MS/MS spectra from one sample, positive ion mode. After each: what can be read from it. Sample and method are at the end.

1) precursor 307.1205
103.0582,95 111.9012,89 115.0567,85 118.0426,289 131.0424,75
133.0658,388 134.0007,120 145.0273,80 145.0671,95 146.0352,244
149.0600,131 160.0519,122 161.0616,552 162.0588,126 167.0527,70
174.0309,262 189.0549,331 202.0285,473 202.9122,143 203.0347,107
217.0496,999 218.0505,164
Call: Neutral losses: C6H10O4 to 161.0616. Fragments with one fitting formula: 146.0352 C7H4N3O+. Eluted at 1212 s.

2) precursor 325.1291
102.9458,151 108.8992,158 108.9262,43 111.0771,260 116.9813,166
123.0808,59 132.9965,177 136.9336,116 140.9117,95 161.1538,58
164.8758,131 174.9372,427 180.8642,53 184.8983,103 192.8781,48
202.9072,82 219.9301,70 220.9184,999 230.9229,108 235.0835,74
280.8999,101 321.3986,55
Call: Fragments with one fitting formula: 123.0808 C8H11O+. Eluted at 1274 s.

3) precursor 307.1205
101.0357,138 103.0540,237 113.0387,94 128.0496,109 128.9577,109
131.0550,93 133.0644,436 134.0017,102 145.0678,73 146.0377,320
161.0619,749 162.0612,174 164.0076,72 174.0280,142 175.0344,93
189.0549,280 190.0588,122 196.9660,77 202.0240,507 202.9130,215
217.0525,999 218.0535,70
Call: Neutral losses: C6H10O4 to 161.0619. Fragments with one fitting formula: 128.0496 C9H6N+, 113.0387 C9H5+. Eluted at 1195 s.

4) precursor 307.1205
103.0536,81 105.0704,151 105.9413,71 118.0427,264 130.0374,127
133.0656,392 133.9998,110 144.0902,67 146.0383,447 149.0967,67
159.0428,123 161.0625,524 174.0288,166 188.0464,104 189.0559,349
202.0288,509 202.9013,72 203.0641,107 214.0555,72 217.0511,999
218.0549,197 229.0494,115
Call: Neutral losses: C6H10O4 to 161.0625. Fragments with one fitting formula: 149.0967 C10H13O+, 105.0704 C8H9+. Eluted at 1363 s.

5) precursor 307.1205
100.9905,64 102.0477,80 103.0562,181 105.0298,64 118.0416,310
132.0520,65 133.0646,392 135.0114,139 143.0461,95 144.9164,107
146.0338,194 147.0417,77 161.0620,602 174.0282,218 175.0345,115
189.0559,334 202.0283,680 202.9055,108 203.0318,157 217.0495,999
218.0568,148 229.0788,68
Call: Neutral losses: C6H10O4 to 161.0620. Eluted at 1272 s.

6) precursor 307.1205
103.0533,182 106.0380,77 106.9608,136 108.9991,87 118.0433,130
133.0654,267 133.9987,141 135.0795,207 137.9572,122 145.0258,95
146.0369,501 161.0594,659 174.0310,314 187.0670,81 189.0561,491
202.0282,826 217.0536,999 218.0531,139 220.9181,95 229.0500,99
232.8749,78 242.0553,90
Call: Formula candidates: C17H15N4O2+ 0.18. Eluted at 1289 s.

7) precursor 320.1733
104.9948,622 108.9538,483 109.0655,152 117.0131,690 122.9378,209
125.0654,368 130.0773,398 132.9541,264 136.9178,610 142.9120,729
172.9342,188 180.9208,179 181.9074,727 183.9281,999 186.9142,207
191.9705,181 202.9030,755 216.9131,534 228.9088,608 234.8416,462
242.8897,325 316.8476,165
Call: Fragments with one fitting formula: 109.0655 C7H9O+. Eluted at 1250 s.

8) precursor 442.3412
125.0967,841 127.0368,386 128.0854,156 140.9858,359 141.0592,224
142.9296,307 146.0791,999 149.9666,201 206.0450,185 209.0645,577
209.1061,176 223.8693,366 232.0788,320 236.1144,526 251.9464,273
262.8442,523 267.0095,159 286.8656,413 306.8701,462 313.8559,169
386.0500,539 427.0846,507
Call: Fragments with one fitting formula: 125.0967 C8H13O+. Eluted at 1257 s.

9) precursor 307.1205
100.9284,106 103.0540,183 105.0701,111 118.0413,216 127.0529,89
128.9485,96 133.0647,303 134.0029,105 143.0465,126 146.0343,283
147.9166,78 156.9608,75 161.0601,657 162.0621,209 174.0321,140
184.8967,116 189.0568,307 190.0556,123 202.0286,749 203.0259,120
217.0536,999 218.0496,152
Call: Fragments with one fitting formula: 105.0701 C8H9+. Formula candidates: C17H15N4O2+ 0.10. Eluted at 1337 s.

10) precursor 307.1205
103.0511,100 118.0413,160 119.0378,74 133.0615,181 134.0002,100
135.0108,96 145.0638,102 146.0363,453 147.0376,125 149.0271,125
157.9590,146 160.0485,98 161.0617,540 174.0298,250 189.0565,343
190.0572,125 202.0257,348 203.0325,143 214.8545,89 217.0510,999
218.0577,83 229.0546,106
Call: Neutral losses: C6H10O4 to 161.0617. Fragments with one fitting formula: 103.0511 C3H7N2O2+. Eluted at 1305 s.

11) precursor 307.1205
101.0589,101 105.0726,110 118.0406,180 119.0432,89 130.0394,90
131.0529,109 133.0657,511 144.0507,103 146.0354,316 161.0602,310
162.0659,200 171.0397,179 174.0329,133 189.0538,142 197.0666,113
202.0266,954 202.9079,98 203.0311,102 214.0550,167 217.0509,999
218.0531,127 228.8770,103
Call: Fragments with one fitting formula: 118.0406 C6H4N3+. Eluted at 1353 s.

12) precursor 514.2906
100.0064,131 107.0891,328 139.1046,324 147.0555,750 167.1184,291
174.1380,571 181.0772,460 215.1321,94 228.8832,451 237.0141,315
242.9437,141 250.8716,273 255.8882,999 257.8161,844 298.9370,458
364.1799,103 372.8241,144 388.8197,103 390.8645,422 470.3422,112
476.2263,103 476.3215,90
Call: Fragments with one fitting formula: 167.1184 C9H15N2O+, 147.0555 C8H7N2O+. Eluted at 1256 s.

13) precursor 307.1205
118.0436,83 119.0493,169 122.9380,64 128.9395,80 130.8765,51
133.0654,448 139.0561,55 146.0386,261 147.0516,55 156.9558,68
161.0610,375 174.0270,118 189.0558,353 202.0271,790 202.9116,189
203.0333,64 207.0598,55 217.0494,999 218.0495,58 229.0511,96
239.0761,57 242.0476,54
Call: Neutral losses: C6H10O4 to 161.0610. Fragments with one fitting formula: 119.0493 C8H7O+. Eluted at 1359 s.

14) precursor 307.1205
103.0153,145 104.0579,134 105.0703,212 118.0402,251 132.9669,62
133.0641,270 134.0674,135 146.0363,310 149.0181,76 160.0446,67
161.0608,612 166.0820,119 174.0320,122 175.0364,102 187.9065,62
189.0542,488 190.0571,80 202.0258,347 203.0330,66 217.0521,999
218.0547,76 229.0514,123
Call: Neutral losses: C6H10O4 to 161.0608. Fragments with one fitting formula: 118.0402 C6H4N3+, 105.0703 C8H9+. Formula candidates: C17H15N4O2+ 0.33. Eluted at 1266 s.

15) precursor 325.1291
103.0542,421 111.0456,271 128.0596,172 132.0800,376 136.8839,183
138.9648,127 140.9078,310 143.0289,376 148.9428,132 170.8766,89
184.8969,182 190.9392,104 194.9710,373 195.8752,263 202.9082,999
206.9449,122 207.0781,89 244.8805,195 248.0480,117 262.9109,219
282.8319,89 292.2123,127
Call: Fragments with one fitting formula: 103.0542 C8H7+. Eluted at 1323 s.

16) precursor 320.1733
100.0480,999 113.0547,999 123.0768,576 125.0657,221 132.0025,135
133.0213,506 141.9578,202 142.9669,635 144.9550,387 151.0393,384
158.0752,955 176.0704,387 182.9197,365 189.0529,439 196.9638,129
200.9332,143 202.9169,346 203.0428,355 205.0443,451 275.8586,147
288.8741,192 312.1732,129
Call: Unknown. Eluted at 1272 s.

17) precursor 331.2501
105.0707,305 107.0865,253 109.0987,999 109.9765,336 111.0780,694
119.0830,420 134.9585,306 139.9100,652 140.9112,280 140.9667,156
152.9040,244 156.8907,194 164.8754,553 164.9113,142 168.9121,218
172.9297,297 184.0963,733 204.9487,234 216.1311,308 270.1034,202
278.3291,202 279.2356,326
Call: Fragments with one fitting formula: 105.0707 C8H9+. Eluted at 1262 s.

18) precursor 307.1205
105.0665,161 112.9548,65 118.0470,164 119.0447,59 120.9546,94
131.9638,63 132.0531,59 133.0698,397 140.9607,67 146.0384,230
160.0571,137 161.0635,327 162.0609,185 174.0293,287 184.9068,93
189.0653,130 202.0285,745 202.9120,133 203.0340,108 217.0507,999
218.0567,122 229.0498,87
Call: Fragments with one fitting formula: 105.0665 C3H9N2O2+. Eluted at 1185 s.

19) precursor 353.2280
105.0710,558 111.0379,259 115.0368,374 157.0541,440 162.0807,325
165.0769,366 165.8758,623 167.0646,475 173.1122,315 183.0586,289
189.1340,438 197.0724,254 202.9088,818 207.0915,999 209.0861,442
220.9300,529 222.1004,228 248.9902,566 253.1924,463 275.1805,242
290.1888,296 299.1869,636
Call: Neutral losses: C6H6 to 275.1805. Eluted at 1333 s.

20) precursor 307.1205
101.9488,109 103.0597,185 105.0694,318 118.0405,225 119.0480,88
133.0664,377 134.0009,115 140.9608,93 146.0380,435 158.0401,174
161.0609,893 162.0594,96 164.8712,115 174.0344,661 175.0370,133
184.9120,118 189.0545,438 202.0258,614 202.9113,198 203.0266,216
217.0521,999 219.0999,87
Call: Neutral losses: C6H10O4 to 161.0609. Fragments with one fitting formula: 118.0405 C6H4N3+. Eluted at 1331 s.

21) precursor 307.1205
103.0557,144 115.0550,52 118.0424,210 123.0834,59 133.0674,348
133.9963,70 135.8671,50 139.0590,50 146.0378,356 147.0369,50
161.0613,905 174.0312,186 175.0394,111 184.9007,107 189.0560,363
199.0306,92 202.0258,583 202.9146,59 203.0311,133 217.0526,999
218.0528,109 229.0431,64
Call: Neutral losses: C6H10O4 to 161.0613. Fragments with one fitting formula: 115.0550 C9H7+. Eluted at 1254 s.

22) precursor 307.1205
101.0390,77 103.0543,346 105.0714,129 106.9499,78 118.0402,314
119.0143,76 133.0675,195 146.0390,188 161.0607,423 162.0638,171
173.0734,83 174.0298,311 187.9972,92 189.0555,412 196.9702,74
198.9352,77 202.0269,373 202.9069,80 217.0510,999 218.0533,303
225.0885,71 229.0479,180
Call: Neutral losses: C6H10O4 to 161.0607. Fragments with one fitting formula: 118.0402 C6H4N3+, 103.0543 C8H7+, 101.0390 C8H5+. Eluted at 1276 s.

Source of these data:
Listed for the study as a whole: Human, Rat, Mouse, Monkey
Mass spectrometer: 6530 QTOF/MS
Sample metadata: time: 4 h; material: liver microsomes
Title: sildenafil citrate in vitro metabolism data at human, rat, mouse, monkey, dog microsome
